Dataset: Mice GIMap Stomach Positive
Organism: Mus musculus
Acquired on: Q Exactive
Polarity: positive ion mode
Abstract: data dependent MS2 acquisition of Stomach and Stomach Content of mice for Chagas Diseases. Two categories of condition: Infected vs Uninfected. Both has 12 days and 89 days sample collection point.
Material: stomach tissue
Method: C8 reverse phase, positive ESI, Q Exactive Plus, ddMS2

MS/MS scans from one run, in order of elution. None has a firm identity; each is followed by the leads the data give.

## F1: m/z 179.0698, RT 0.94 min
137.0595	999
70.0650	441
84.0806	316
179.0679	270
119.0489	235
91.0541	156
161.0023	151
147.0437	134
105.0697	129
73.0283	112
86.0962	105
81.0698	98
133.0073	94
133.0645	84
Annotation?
Precursor loses CH4O to 147.0437, C2H2O to 137.0595, C2H4O2 to 119.0489, C2H2O3 to 105.0697. By mass alone: 105.0697 C8H9+, 91.0541 C7H7+, 81.0698 C6H9+, 73.0283 C3H5O2+, 70.0650 C4H8N+.

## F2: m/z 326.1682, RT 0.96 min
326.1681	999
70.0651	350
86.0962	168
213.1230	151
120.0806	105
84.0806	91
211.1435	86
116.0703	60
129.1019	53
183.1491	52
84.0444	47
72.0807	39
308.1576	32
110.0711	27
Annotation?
C13H25N3NaO5+; most likely C13H25N3O5 as [M+Na]+. No structure assigned. Confidence 0.72.
Peak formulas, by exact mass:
  m/z 70.0651 C4H8N+
  m/z 72.0807 C4H10N+
  m/z 84.0444 C4H6NO+
  m/z 84.0806 C5H10N+
  m/z 86.0962 C5H12N+
  m/z 110.0711 C5H8N3+
  m/z 116.0703 C5H10NO2+
  m/z 120.0806 C8H10N+
  m/z 129.1019 C6H13N2O+
  m/z 183.1491 C10H19N2O+
  m/z 211.1435 C11H19N2O2+
  m/z 213.1230 C10H17N2O3+
  m/z 308.1576 C13H23N3NaO4+
  m/z 326.1681 precursor

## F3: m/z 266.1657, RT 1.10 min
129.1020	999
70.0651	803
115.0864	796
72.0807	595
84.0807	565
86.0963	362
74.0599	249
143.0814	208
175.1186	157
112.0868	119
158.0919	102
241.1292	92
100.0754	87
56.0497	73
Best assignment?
By mass alone: 129.1020 C6H13N2O+, 115.0864 C5H11N2O+, 86.0963 C5H12N+, 84.0807 C5H10N+, 72.0807 C4H10N+, 70.0651 C4H8N+, 56.0497 C3H6N+.

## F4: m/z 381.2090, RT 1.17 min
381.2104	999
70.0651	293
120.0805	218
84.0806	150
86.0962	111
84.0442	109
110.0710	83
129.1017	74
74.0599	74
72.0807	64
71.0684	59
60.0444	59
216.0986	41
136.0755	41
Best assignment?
Ion formula probably C16H30N4NaO5+. This ion alone may not settle the call. Confidence 0.58.
Peak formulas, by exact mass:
  m/z 60.0444 C2H6NO+
  m/z 70.0651 C4H8N+
  m/z 72.0807 C4H10N+
  m/z 74.0599 C3H8NO+
  m/z 84.0442 C4H6NO+
  m/z 84.0806 C5H10N+
  m/z 86.0962 C5H12N+
  m/z 110.0710 C5H8N3+
  m/z 120.0805 C8H10N+
  m/z 129.1017 C6H13N2O+
  m/z 136.0755 C8H10NO+
  m/z 216.0986 C11H15NNaO2+
  m/z 381.2104 precursor

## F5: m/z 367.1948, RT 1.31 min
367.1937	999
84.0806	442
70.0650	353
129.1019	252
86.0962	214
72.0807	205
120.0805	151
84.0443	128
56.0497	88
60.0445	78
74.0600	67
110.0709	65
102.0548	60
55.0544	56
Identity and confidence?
C15H28N4NaO5+; most likely C15H28N4O5 as [M+Na]+. No structure assigned. This ion alone may not settle the call. Confidence 0.77.
Peak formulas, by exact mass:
  m/z 55.0544 C4H7+
  m/z 56.0497 C3H6N+
  m/z 60.0445 C2H6NO+
  m/z 70.0650 C4H8N+
  m/z 72.0807 C4H10N+
  m/z 74.0600 C3H8NO+
  m/z 84.0443 C4H6NO+
  m/z 84.0806 C5H10N+
  m/z 86.0962 C5H12N+
  m/z 102.0548 C4H8NO2+
  m/z 110.0709 C5H8N3+
  m/z 120.0805 C8H10N+
  m/z 129.1019 C6H13N2O+
  m/z 367.1937 precursor

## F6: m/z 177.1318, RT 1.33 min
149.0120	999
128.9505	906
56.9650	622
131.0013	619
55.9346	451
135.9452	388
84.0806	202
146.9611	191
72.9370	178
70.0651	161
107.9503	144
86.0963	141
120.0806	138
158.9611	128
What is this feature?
Unassigned.

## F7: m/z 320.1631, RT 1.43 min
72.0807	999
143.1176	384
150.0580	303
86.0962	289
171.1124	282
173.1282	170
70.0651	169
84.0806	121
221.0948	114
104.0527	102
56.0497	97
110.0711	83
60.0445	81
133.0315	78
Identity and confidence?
C13H26N3O4S+; most likely C13H25N3O4S as [M+H]+. No structure assigned. Confidence 0.96.
Peak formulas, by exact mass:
  m/z 56.0497 C3H6N+
  m/z 60.0445 C2H6NO+
  m/z 70.0651 C4H8N+
  m/z 72.0807 C4H10N+
  m/z 84.0806 C5H10N+
  m/z 86.0962 C5H12N+
  m/z 104.0527 C4H10NS+
  m/z 110.0711 C5H8N3+
  m/z 133.0315 C5H9O2S+
  m/z 143.1176 C7H15N2O+
  m/z 150.0580 C5H12NO2S+
  m/z 171.1124 C8H15N2O2+
  m/z 173.1282 C8H17N2O2+
  m/z 221.0948 C8H17N2O3S+
Chance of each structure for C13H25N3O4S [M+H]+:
  Val-Ala-Met, CSCCC(NC(=O)C(C)NC(=O)C(N)C(C)C)C(=O)O (0.28)
  other (0.72)

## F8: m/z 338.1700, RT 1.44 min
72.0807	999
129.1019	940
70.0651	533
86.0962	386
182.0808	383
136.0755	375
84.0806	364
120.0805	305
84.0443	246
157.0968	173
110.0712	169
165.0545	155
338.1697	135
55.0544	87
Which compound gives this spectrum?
[M+H]+ of C16H23N3O5; a weak lead is Val-Gly-Tyr, CC(C)C(N)C(=O)NCC(=O)NC(Cc1ccc(O)cc1)C(=O)O or something close to it. Confidence 0.52.
Peak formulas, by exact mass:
  m/z 55.0544 C4H7+
  m/z 70.0651 C4H8N+
  m/z 72.0807 C4H10N+
  m/z 84.0443 C4H6NO+
  m/z 84.0806 C5H10N+
  m/z 86.0962 C5H12N+
  m/z 110.0712 C5H8N3+
  m/z 120.0805 C8H10N+
  m/z 129.1019 C6H13N2O+
  m/z 136.0755 C8H10NO+
  m/z 157.0968 C7H13N2O2+
  m/z 165.0545 C9H9O3+
  m/z 182.0808 C9H12NO3+
  m/z 338.1697 precursor
Chance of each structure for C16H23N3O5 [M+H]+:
  Val-Gly-Tyr, CC(C)C(N)C(=O)NCC(=O)NC(Cc1ccc(O)cc1)C(=O)O (0.34)
  Gly-Val-Tyr, CC(C)C(NC(=O)CN)C(=O)NC(Cc1ccc(O)cc1)C(=O)O (0.08)
  other (0.58)

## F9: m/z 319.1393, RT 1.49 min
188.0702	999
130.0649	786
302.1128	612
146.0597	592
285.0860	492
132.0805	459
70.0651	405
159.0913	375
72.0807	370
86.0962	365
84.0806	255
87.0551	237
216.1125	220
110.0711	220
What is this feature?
[M+H]+ of C15H18N4O4; probably Asn-Trp, NC(=O)CC(N)C(=O)NC(Cc1c[nH]c2ccccc12)C(=O)O or a near isomer. Class: Carboxylic acids and derivatives. Confidence 0.73.
Peak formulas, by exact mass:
  m/z 70.0651 C4H8N+
  m/z 72.0807 C4H10N+
  m/z 84.0806 C5H10N+
  m/z 86.0962 C5H12N+
  m/z 87.0551 C3H7N2O+
  m/z 110.0711 C5H8N3+
  m/z 130.0649 C9H8N+
  m/z 132.0805 C9H10N+
  m/z 146.0597 C9H8NO+
  m/z 159.0913 C10H11N2+
  m/z 188.0702 C11H10NO2+
  m/z 216.1125 C12H14N3O+
  m/z 302.1128 C15H16N3O4+
Chance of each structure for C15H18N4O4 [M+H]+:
  Asn-Trp, NC(=O)CC(N)C(=O)NC(Cc1c[nH]c2ccccc12)C(=O)O (0.73)
  other (0.27)

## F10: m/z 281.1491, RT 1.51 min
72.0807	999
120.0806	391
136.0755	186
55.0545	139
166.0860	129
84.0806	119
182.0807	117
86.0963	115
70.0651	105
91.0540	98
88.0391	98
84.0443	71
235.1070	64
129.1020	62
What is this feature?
[M+H]+ of C14H20N2O4; a weak lead is Val-Tyr, CC(C)C(N)C(=O)NC(Cc1ccc(O)cc1)C(=O)O or something close to it. Confidence 0.53.
Peak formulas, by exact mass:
  m/z 55.0545 C4H7+
  m/z 70.0651 C4H8N+
  m/z 72.0807 C4H10N+
  m/z 84.0443 C4H6NO+
  m/z 84.0806 C5H10N+
  m/z 86.0963 C5H12N+
  m/z 88.0391 C3H6NO2+
  m/z 91.0540 C7H7+
  m/z 120.0806 C8H10N+
  m/z 129.1020 C6H13N2O+
  m/z 136.0755 C8H10NO+
  m/z 166.0860 C9H12NO2+
  m/z 182.0807 C9H12NO3+
  m/z 235.1070 C12H15N2O3+
Chance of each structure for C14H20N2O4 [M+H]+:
  Val-Tyr, CC(C)C(N)C(=O)NC(Cc1ccc(O)cc1)C(=O)O (0.53)
  other (0.47)

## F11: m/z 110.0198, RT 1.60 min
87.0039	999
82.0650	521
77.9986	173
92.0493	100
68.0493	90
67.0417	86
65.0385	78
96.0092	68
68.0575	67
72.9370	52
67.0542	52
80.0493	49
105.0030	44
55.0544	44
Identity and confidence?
By mass alone: 65.0385 C5H5+.

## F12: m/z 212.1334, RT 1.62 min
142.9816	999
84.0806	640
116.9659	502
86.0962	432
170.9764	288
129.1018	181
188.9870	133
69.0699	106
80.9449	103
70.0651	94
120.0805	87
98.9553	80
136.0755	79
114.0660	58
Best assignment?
No confident match or formula.

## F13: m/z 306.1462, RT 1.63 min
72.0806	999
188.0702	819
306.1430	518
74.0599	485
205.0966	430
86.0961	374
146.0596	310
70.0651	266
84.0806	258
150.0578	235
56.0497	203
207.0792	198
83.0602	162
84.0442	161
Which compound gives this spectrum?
By mass alone: 86.0961 C5H12N+, 84.0806 C5H10N+, 84.0442 C4H6NO+, 83.0602 C4H7N2+, 74.0599 C3H8NO+, 72.0806 C4H10N+, 70.0651 C4H8N+, 56.0497 C3H6N+. Tentative formulas, best first: C13H25NO5P+ (63% of fragment height).

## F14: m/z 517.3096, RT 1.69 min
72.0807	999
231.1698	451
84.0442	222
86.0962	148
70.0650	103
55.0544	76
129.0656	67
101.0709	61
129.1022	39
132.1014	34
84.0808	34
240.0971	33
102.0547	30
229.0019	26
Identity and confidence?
By mass alone: 129.0656 C5H9N2O2+, 101.0709 C4H9N2O+, 86.0962 C5H12N+, 84.0442 C4H6NO+, 72.0807 C4H10N+, 70.0650 C4H8N+, 55.0544 C4H7+.

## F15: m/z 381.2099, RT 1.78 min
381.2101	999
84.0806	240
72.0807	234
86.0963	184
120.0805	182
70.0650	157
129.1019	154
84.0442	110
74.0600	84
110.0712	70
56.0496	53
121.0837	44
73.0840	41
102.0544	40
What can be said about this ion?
C16H30N4NaO5+; most likely C16H30N4O5 as [M+Na]+. No structure assigned. Class: Polypeptides. This ion alone may not settle the call. Confidence 0.90.
Peak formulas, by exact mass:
  m/z 56.0496 C3H6N+
  m/z 70.0650 C4H8N+
  m/z 72.0807 C4H10N+
  m/z 74.0600 C3H8NO+
  m/z 84.0442 C4H6NO+
  m/z 84.0806 C5H10N+
  m/z 86.0963 C5H12N+
  m/z 102.0544 C4H8NO2+
  m/z 110.0712 C5H8N3+
  m/z 120.0805 C8H10N+
  m/z 129.1019 C6H13N2O+
  m/z 381.2101 precursor

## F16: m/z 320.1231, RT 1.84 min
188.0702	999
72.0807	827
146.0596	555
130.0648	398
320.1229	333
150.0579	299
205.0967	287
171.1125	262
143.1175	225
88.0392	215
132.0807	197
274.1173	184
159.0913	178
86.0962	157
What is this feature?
[M+H]+ of C15H17N3O5; a weak lead is aspartyltryptophan, NC(CC(=O)O)C(=O)NC(Cc1c[nH]c2ccccc12)C(=O)O or something close to it. Class: Carboxylic acids and derivatives. Confidence 0.69.
Peak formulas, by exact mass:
  m/z 72.0807 C4H10N+
  m/z 86.0962 C5H12N+
  m/z 88.0392 C3H6NO2+
  m/z 130.0648 C9H8N+
  m/z 132.0807 C9H10N+
  m/z 146.0596 C9H8NO+
  m/z 159.0913 C10H11N2+
  m/z 188.0702 C11H10NO2+
  m/z 205.0967 C11H13N2O2+
  m/z 274.1173 C14H16N3O3+
  m/z 320.1229 precursor
Chance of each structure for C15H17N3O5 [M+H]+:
  aspartyltryptophan, NC(CC(=O)O)C(=O)NC(Cc1c[nH]c2ccccc12)C(=O)O (0.69)
  NC(CC(=O)NC(Cc1c[nH]c2ccccc12)C(=O)O)C(=O)O (0.03)
  other (0.28)

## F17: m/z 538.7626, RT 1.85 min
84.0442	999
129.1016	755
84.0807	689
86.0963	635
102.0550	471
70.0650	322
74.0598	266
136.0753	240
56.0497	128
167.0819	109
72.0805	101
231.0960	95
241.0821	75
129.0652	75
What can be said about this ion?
By mass alone: 136.0753 C8H10NO+, 129.1016 C6H13N2O+, 129.0652 C5H9N2O2+, 102.0550 C4H8NO2+, 86.0963 C5H12N+, 84.0807 C5H10N+, 84.0442 C4H6NO+, 74.0598 C3H8NO+, 72.0805 C4H10N+, 70.0650 C4H8N+, 56.0497 C3H6N+.

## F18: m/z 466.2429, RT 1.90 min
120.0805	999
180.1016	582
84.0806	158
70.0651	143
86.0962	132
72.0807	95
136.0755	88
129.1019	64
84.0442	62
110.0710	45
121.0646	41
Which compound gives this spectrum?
By mass alone: 136.0755 C8H10NO+, 129.1019 C6H13N2O+, 120.0805 C8H10N+, 86.0962 C5H12N+, 84.0806 C5H10N+, 84.0442 C4H6NO+, 72.0807 C4H10N+, 70.0651 C4H8N+. Tentative formulas, best first: C25H32N5O4+ (92% of fragment height).

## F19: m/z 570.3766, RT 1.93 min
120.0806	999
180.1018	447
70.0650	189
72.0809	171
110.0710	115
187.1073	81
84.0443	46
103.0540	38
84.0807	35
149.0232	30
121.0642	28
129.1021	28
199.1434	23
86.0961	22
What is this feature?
Ion formula probably C34H52NO6+. Confidence 0.71.
Peak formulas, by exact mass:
  m/z 70.0650 C4H8N+
  m/z 72.0809 C4H10N+
  m/z 84.0443 C4H6NO+
  m/z 120.0806 C8H10N+
  m/z 180.1018 C10H14NO2+

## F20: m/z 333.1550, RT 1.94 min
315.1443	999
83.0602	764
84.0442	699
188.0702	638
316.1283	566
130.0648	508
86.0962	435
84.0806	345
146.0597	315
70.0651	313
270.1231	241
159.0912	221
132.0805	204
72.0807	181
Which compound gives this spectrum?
[M+H]+ of C16H20N4O4; a weak lead is Glutaminyl-tryptophan, NC(=O)CCC(N)C(=O)NC(Cc1c[nH]c2ccccc12)C(=O)O or something close to it. Class: Carboxylic acids and derivatives. Confidence 0.68.
Peak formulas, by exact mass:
  m/z 70.0651 C4H8N+
  m/z 72.0807 C4H10N+
  m/z 83.0602 C4H7N2+
  m/z 84.0442 C4H6NO+
  m/z 84.0806 C5H10N+
  m/z 86.0962 C5H12N+
  m/z 130.0648 C9H8N+
  m/z 132.0805 C9H10N+
  m/z 146.0597 C9H8NO+
  m/z 159.0912 C10H11N2+
  m/z 188.0702 C11H10NO2+
  m/z 270.1231 C15H16N3O2+
  m/z 315.1443 C16H19N4O3+
  m/z 316.1283 C16H18N3O4+
Chance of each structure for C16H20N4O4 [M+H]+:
  Glutaminyl-tryptophan, NC(=O)CCC(N)C(=O)NC(Cc1c[nH]c2ccccc12)C(=O)O (0.68)
  NC(=O)C(N)CCC(=O)NC(Cc1c[nH]c2ccccc12)C(=O)O (0.04)
  other (0.28)

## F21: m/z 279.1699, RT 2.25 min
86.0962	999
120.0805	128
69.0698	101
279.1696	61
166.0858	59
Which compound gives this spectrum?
[M+H]+ of C15H22N2O3; probably H-Ile-Phe, CCC(C)C(N)C(=O)NC(Cc1ccccc1)C(=O)O or a near isomer. Class: Carboxylic acids and derivatives. Confidence 0.74.
Peak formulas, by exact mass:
  m/z 69.0698 C5H9+
  m/z 86.0962 C5H12N+
  m/z 120.0805 C8H10N+
  m/z 166.0858 C9H12NO2+
  m/z 279.1696 precursor
Chance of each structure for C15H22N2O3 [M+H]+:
  H-Ile-Phe, CCC(C)C(N)C(=O)NC(Cc1ccccc1)C(=O)O (0.35)
  H-Leu-Phe-OH, CC(C)CC(N)C(=O)NC(Cc1ccccc1)C(=O)O (0.22)
  other (0.43)

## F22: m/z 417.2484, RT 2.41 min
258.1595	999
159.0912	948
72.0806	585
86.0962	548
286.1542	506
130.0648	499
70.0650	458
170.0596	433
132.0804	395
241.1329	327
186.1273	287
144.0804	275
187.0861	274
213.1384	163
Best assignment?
[M+H]+ of C22H32N4O4; a weak lead is CCC(C)C(NC(=O)C(NC(=O)C(N)Cc1c[nH]c2ccccc12)C(C)C)C(=O)O or something close to it. Confidence 0.52.
Peak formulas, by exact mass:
  m/z 70.0650 C4H8N+
  m/z 72.0806 C4H10N+
  m/z 86.0962 C5H12N+
  m/z 130.0648 C9H8N+
  m/z 132.0804 C9H10N+
  m/z 144.0804 C10H10N+
  m/z 159.0912 C10H11N2+
  m/z 170.0596 C11H8NO+
  m/z 186.1273 C13H16N+
  m/z 187.0861 C11H11N2O+
  m/z 213.1384 C14H17N2+
  m/z 241.1329 C15H17N2O+
  m/z 258.1595 C15H20N3O+
  m/z 286.1542 C16H20N3O2+
Chance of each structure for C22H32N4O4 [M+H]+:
  CCC(C)C(NC(=O)C(NC(=O)C(N)Cc1c[nH]c2ccccc12)C(C)C)C(=O)O (0.37)
  CC(C)CC(NC(=O)C(NC(=O)C(N)Cc1c[nH]c2ccccc12)C(C)C)C(=O)O (0.17)
  other (0.46)

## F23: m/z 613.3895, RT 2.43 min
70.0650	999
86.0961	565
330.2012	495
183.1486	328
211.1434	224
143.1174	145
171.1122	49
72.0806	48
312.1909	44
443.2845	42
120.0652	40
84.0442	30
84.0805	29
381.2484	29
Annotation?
[M+H]+ of C29H52N6O8; a weak lead is CCC(C)C(NC(=O)C(NC(=O)C1CCCN1C(=O)C(NC(=O)CNC(=O)C(N)C(C)O)C(C)CC)C(C)CC)C(=O)O or something close to it. Class: Polypeptides. Confidence 0.51.
Peak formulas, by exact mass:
  m/z 70.0650 C4H8N+
  m/z 72.0806 C4H10N+
  m/z 86.0961 C5H12N+
  m/z 120.0652 C4H10NO3+
  m/z 143.1174 C7H15N2O+
  m/z 171.1122 C8H15N2O2+
  m/z 183.1486 C10H19N2O+
  m/z 211.1434 C11H19N2O2+
  m/z 312.1909 C15H26N3O4+
  m/z 330.2012 C15H28N3O5+
  m/z 443.2845 C21H39N4O6+

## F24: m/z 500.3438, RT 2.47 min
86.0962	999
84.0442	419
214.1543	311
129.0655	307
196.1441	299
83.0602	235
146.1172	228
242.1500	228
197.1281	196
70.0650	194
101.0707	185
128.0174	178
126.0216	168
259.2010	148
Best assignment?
Ion formula probably C24H46N5O6+. Confidence 0.56.
Peak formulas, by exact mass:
  m/z 70.0650 C4H8N+
  m/z 83.0602 C4H7N2+
  m/z 84.0442 C4H6NO+
  m/z 86.0962 C5H12N+
  m/z 101.0707 C4H9N2O+
  m/z 129.0655 C5H9N2O2+
  m/z 146.1172 C7H16NO2+
  m/z 196.1441 C10H18N3O+
  m/z 197.1281 C10H17N2O2+
  m/z 214.1543 C10H20N3O2+
  m/z 242.1500 C11H20N3O3+
  m/z 259.2010 C13H27N2O3+

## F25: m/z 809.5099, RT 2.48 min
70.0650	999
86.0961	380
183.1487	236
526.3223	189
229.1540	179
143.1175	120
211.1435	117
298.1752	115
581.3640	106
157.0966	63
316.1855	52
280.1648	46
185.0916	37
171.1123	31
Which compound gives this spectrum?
[M+H]+ of C39H68N8O10; a weak lead is CCC(C)C(NC(=O)C(N)CO)C(=O)NC(C(=O)N1CCCC1C(=O)NCC(=O)NC(CC(C)C)C(=O)N1CCCC1C(=O)NC(CC(C)C)C(=O)O)C(C)CC or something close to it. Confidence 0.51.
Peak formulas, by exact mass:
  m/z 70.0650 C4H8N+
  m/z 86.0961 C5H12N+
  m/z 143.1175 C7H15N2O+
  m/z 157.0966 C7H13N2O2+
  m/z 183.1487 C10H19N2O+
  m/z 211.1435 C11H19N2O2+
  m/z 229.1540 C11H21N2O3+
  m/z 280.1648 C14H22N3O3+
  m/z 298.1752 C14H24N3O4+
  m/z 316.1855 C14H26N3O5+
  m/z 526.3223 C25H44N5O7+
  m/z 581.3640 C28H49N6O7+

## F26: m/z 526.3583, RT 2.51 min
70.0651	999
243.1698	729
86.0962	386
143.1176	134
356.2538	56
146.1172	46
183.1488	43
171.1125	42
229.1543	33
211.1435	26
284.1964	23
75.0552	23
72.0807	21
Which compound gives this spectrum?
By mass alone: 143.1176 C7H15N2O+, 86.0962 C5H12N+, 70.0651 C4H8N+. Tentative formulas, best first: C26H48N5O6+ (100% of fragment height).

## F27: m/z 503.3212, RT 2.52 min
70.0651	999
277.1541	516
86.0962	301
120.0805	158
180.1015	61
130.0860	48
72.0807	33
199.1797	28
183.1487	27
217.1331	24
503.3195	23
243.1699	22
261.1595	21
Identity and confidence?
By mass alone: 120.0805 C8H10N+, 86.0962 C5H12N+, 70.0651 C4H8N+. Tentative formulas, best first: C27H43N4O5+ (100% of fragment height).

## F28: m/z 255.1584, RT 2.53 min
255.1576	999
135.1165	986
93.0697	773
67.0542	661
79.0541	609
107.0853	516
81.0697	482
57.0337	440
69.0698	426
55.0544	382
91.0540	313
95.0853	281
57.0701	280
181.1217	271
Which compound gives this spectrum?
C14H23O4+; most likely C14H22O4 as [M+H]+. No structure assigned. Confidence 0.70.
Peak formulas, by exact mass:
  m/z 55.0544 C4H7+
  m/z 57.0337 C3H5O+
  m/z 57.0701 C4H9+
  m/z 67.0542 C5H7+
  m/z 69.0698 C5H9+
  m/z 79.0541 C6H7+
  m/z 81.0697 C6H9+
  m/z 91.0540 C7H7+
  m/z 93.0697 C7H9+
  m/z 95.0853 C7H11+
  m/z 107.0853 C8H11+
  m/z 135.1165 C10H15+
  m/z 181.1217 C11H17O2+
  m/z 255.1576 precursor

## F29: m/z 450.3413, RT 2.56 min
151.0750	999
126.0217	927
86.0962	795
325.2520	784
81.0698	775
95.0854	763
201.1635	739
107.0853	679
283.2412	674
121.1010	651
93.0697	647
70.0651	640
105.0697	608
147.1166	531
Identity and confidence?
By mass alone: 147.1166 C11H15+, 121.1010 C9H13+, 107.0853 C8H11+, 105.0697 C8H9+, 95.0854 C7H11+, 93.0697 C7H9+, 86.0962 C5H12N+, 81.0698 C6H9+, 70.0651 C4H8N+.
